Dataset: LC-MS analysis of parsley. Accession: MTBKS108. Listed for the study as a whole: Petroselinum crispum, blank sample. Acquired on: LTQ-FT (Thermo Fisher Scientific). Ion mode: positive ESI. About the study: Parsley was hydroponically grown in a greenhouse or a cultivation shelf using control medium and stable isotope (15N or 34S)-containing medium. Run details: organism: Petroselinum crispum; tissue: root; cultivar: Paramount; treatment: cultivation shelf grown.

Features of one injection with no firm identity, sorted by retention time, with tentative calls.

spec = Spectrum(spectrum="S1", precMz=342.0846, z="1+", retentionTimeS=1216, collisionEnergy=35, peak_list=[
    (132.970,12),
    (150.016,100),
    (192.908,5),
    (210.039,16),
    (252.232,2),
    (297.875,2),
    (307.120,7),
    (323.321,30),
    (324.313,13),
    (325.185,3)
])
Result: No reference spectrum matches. Ranked ion formulas (unconfirmed): C13H17N3O6P+ (36% of fragment height).

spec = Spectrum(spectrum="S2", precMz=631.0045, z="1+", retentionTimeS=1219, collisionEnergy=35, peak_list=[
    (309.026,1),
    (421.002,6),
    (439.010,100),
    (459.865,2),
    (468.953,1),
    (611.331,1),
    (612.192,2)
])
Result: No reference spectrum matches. Ranked ion formulas (unconfirmed): C14H21N2O22P2+ (87% of fragment height).

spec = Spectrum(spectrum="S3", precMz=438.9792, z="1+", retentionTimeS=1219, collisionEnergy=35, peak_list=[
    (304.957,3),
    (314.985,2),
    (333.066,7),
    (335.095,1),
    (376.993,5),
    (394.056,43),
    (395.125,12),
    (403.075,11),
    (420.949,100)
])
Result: Reads as inorganic or metal-containing ion. A better scan would help confirm this. Confidence 0.78.

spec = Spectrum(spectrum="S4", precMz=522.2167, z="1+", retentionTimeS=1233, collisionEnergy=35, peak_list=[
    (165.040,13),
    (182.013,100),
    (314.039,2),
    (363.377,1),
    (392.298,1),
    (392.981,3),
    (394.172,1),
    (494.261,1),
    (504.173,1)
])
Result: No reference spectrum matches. Formula: undetermined.

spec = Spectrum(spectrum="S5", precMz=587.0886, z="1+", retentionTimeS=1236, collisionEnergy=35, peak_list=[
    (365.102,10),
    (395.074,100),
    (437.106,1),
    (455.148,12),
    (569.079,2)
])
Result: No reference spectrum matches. Ranked ion formulas (unconfirmed): C15H29N2O18P2+ (100% of fragment height).

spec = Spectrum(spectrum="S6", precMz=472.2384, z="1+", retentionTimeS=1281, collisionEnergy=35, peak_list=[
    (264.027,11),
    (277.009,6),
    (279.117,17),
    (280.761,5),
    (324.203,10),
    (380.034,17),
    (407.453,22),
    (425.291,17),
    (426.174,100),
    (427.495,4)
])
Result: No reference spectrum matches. Ranked ion formulas (unconfirmed): C19H38NO12+ (29% of fragment height).

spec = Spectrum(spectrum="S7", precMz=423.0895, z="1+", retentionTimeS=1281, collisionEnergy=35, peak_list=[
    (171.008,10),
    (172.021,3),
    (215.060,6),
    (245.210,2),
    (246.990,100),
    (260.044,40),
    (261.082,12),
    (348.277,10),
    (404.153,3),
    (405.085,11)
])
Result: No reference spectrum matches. Ranked ion formulas (unconfirmed): C13H20N4O10P+ (59% of fragment height).

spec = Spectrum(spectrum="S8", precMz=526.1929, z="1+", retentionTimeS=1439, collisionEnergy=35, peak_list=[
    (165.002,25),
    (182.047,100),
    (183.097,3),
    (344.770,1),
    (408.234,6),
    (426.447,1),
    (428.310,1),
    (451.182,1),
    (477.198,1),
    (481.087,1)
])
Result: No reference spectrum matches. Formula: undetermined.

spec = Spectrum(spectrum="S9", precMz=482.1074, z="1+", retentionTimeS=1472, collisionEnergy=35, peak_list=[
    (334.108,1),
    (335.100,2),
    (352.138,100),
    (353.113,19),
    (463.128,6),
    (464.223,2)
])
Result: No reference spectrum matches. Formula: undetermined.

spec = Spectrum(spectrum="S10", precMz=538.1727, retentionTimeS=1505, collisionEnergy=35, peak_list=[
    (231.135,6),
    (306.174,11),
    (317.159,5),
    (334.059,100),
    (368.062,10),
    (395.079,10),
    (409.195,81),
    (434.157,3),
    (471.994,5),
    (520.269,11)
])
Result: Reads as multiply charged ion. This ion alone may not settle the call. Confidence 0.90. The spectrum may be mixed.

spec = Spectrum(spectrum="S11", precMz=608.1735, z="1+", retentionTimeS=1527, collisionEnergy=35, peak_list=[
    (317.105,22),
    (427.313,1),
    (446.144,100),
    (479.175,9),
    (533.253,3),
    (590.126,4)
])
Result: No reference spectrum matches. Ranked ion formulas (unconfirmed): C24H35NO15P+ (79% of fragment height).

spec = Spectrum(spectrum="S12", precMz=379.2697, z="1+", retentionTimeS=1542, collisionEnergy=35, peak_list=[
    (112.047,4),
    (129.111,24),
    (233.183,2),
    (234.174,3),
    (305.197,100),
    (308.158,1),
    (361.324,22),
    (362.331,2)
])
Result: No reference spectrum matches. Ranked ion formulas (unconfirmed): C19H39O7+ (36% of fragment height); C20H35N4O3+ (36% of fragment height).

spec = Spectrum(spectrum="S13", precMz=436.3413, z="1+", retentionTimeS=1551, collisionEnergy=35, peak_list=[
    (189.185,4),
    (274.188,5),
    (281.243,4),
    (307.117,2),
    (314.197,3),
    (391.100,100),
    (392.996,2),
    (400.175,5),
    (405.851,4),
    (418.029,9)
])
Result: Best ion formula, uncertain: C26H46NO4+. A better scan would help confirm this. Much of the strong signal is not assigned to this ion.

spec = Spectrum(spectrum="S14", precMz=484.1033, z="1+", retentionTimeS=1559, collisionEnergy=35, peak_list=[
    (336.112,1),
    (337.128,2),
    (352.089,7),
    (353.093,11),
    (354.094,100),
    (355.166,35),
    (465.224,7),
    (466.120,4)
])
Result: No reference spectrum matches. Ranked ion formulas (unconfirmed): C24H23F3KNO2P+ (84% of fragment height).

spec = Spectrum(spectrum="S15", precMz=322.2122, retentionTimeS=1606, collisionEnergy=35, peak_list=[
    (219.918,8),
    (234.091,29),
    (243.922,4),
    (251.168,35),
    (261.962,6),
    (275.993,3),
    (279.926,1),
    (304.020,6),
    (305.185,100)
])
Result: Best ion formula, uncertain: C17H28N3O3+. Confidence 0.82.
Peak formulas, by exact mass: 305.185: C17H25N2O3+

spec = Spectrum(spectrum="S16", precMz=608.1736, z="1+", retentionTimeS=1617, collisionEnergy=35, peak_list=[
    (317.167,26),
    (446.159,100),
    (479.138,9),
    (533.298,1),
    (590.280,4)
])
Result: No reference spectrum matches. Ranked ion formulas (unconfirmed): C24H35NO15P+ (86% of fragment height).

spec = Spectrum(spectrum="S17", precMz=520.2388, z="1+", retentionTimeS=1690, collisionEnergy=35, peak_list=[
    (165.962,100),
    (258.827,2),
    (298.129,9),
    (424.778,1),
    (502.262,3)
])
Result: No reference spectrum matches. Ranked ion formulas (unconfirmed): C23H38NO12+ (76% of fragment height). Top candidate: [M+NH4]+ of C23H34O12. If C23H38NO12+: fragment formulas: 298.129 C14H20NO6+, 165.962 C2NO8+.

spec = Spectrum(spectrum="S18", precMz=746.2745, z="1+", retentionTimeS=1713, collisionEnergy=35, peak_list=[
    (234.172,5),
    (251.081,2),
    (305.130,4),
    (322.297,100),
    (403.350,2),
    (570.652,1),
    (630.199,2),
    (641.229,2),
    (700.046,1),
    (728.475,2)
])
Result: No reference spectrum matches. Ranked ion formulas (unconfirmed): C28H49N3O18P+ (84% of fragment height).

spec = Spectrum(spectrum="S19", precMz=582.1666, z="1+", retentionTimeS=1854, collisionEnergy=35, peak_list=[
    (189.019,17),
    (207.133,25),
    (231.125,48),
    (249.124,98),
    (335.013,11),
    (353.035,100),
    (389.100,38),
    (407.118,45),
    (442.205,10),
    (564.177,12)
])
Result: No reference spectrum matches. Ranked ion formulas (unconfirmed): C33H26F2N3O3S+ (79% of fragment height).

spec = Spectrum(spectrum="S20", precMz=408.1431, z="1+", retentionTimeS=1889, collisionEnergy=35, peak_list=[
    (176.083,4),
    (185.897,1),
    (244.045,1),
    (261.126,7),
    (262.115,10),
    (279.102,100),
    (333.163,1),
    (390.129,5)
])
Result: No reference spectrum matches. Ranked ion formulas (unconfirmed): C15H26N3O8S+ (81% of fragment height). Top candidate: [M+H]+ of C15H25N3O8S. If C15H26N3O8S+: assigned ions: 279.102 C10H19N2O5S+, 261.126 C11H21N2O3S+. Precursor loses C5H7NO3 to 279.102.

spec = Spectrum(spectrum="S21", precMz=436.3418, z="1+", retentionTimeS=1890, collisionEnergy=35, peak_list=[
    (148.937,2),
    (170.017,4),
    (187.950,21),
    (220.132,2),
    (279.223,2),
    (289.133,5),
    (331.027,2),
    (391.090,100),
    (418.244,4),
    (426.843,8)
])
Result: Best ion formula, uncertain: C26H46NO4+. Much of the strong signal is not assigned to this ion.

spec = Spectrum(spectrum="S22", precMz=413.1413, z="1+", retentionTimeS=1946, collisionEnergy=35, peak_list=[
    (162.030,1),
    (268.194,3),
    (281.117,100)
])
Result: Best ion formula, uncertain: C15H21N6O8+. A better scan would help confirm this.

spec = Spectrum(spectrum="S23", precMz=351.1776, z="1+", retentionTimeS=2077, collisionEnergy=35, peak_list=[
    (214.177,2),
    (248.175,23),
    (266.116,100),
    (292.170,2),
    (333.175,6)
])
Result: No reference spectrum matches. Formula: undetermined.

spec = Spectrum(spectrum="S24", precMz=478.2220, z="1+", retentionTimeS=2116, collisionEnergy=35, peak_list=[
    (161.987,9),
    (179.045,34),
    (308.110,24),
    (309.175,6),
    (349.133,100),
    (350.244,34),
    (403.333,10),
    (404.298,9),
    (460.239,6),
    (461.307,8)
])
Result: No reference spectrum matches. Ranked ion formulas (unconfirmed): C20H36N3O8S+ (70% of fragment height).

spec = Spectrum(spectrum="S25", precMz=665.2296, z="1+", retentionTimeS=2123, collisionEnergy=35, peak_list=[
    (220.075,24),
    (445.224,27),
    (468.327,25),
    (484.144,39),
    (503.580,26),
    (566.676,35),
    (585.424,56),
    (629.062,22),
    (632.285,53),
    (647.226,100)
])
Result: Best ion formula, uncertain: C28H41O18+. A better scan would help confirm this. Much of the strong signal is not assigned to this ion.

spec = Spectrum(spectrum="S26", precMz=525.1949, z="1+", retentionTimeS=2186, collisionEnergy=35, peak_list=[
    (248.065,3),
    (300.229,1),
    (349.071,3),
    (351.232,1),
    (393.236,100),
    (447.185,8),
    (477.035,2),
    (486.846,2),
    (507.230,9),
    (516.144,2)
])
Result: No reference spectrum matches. Ranked ion formulas (unconfirmed): C19H34N4O11P+ (71% of fragment height). Top candidate: [M+H]+ of C19H33N4O11P.

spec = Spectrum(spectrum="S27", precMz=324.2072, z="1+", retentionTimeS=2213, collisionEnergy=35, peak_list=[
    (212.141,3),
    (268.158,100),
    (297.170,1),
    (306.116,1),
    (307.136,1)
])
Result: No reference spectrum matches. Ranked ion formulas (unconfirmed): C20H26N3O+ (67% of fragment height). Top candidate: [M+H]+ of C20H25N3O.

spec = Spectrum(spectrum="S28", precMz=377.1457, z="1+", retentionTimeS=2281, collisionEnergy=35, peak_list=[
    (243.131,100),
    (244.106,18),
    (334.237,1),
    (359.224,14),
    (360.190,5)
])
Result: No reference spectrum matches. Ranked ion formulas (unconfirmed): C17H21N4O6+ (67% of fragment height).

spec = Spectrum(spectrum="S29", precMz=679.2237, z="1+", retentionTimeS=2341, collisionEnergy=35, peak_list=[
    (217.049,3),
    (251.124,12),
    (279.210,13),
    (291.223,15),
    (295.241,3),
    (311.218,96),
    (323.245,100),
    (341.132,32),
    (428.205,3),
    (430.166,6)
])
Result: Best ion formula, uncertain: C30H40NaO16+. A better scan would help confirm this.

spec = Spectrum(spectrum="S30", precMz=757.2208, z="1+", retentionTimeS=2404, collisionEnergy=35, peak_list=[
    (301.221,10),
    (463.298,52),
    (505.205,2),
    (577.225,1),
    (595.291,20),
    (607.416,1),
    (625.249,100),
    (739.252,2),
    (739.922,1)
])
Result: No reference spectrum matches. Ranked ion formulas (unconfirmed): C28H48NaO18P2+ (88% of fragment height).

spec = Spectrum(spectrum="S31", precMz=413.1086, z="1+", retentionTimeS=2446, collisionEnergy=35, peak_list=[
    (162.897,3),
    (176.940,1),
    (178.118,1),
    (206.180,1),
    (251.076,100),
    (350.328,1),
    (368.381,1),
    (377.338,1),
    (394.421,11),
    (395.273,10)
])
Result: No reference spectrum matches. Ranked ion formulas (unconfirmed): C18H21O11+ (37% of fragment height).

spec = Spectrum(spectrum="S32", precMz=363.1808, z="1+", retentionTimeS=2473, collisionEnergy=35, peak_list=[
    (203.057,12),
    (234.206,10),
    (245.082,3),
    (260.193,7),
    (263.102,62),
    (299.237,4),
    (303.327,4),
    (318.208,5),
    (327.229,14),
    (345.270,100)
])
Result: Best ion formula, uncertain: C20H27O6+. A better scan would help confirm this. Much of the strong signal is not assigned to this ion.

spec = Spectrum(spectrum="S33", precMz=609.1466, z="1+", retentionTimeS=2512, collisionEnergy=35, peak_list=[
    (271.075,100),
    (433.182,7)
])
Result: Best ion formula, uncertain: C27H29O16+. A better scan would help confirm this. Confidence 0.83.
Peak formulas, by exact mass: 271.075: C19H11O2+
Ranked candidates for C27H28O16 [M+H]+: O=C(O)C1OC(Oc2cc3oc(-c4ccccc4)cc(=O)c3c(O)c2OC2OC(CO)C(O)C(O)C2O)C(O)C(O)C1O: 13% | Apigenin 7-glucuronosyl-glucoside, O=C(O)C1OC(OCC2OC(Oc3cc(O)c4c(=O)cc(-c5ccc(O)cc5)oc4c3)C(O)C(O)C2O)C(O)C(O)C1O: 5% | O=C(OC1OC(CO)C(O)C(O)C1O)C1OC(Oc2cc(O)c3c(=O)cc(-c4ccc(O)cc4)oc3c2)C(O)C(O)C1O: 5% | none of these: 77%

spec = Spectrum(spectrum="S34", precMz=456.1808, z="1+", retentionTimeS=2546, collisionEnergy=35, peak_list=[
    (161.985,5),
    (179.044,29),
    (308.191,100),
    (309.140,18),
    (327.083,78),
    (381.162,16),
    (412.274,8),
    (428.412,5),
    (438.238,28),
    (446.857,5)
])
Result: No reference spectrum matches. Formula: undetermined.
